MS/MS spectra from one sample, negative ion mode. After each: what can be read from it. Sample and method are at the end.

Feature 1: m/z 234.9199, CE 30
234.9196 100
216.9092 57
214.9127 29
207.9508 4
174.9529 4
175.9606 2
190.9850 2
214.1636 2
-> Likely inorganic or metal-containing ion. A better scan would help confirm this. Retention 4.7 min.

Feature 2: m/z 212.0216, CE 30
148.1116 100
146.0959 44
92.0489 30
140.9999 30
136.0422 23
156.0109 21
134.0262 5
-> Not annotated. The spectrum may be mixed. Retention 4.7 min.

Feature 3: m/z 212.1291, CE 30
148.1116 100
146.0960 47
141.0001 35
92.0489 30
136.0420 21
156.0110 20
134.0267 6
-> Precursor loses CH2O2 + H2O to 148.1116. The spectrum may be mixed. Retention 4.7 min.

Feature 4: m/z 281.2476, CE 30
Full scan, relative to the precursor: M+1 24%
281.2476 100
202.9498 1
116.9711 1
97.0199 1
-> Tentative composition C18H33O2-. Retention 4.7 min.

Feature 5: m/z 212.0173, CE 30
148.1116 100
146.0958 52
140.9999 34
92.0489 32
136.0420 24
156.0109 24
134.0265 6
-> Unassigned. The spectrum may be mixed. Retention 4.7 min.

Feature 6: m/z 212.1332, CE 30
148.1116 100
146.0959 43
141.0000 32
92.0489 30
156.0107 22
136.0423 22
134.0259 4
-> Unknown. The spectrum may be mixed. Retention 4.7 min.

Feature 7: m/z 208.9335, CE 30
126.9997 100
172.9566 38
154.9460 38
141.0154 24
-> Likely inorganic or metal-containing ion. A better scan would help confirm this. Retention 4.7 min.

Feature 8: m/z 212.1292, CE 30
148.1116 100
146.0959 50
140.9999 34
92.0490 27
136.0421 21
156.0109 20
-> No confident match or formula. The spectrum may be mixed. Retention 4.7 min.

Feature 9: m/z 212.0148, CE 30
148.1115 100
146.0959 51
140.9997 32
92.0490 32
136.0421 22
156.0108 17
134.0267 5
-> No confident match or formula. The spectrum may be mixed. Retention 4.7 min.

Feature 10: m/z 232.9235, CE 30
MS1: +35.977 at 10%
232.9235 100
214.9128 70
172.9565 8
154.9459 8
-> Likely inorganic or metal-containing ion. Retention 4.7 min.

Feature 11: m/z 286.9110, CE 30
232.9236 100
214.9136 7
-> Likely inorganic or metal-containing ion. Retention 4.7 min.

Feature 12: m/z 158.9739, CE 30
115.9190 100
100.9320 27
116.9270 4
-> Likely inorganic or metal-containing ion. Retention 4.7 min.

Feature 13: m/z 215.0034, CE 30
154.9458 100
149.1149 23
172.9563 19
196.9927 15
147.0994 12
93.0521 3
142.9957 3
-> Tentative formulas, best first: C8H8ClN2OS- 0.41; C10H9Cl2O- 0.32. The spectrum may be mixed. Retention 4.7 min.

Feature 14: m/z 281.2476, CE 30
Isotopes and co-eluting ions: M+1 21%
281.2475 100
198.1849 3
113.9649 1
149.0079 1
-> Tentative composition C18H33O2-. Retention 4.7 min.

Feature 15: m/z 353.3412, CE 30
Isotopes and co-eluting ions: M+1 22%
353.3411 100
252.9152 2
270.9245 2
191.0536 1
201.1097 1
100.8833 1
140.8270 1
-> Tentative composition C23H45O2-. A better scan would help confirm this. Retention 4.7 min.

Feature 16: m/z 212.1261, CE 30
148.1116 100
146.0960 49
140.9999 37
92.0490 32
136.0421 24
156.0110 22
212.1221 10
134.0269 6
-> Unassigned. The spectrum may be mixed. Retention 4.7 min.

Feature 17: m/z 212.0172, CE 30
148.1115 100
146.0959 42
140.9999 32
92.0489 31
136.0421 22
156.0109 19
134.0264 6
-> Not annotated. The spectrum may be mixed. Retention 4.7 min.

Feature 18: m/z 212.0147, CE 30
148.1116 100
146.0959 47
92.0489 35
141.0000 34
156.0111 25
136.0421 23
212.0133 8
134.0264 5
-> Unassigned. The spectrum may be mixed. Retention 4.7 min.

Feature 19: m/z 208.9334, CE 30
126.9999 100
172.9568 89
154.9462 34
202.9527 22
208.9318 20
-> Likely inorganic or metal-containing ion. A better scan would help confirm this. Retention 4.7 min.

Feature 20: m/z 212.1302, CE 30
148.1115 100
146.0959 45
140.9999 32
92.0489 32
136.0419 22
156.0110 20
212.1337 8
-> Unassigned. The spectrum may be mixed. Retention 4.7 min.

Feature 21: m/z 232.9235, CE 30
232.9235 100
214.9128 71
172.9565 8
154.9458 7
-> Likely inorganic or metal-containing ion. Retention 4.7 min.

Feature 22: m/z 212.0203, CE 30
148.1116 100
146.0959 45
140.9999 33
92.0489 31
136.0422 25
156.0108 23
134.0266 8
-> Unassigned. The spectrum may be mixed. Retention 4.7 min.

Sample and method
Acquired on: Thermo Q Exactive Plus Orbitrap
Run type: pooled QC
Method: CSH, negative mode
Sample: material: Jejunum
Data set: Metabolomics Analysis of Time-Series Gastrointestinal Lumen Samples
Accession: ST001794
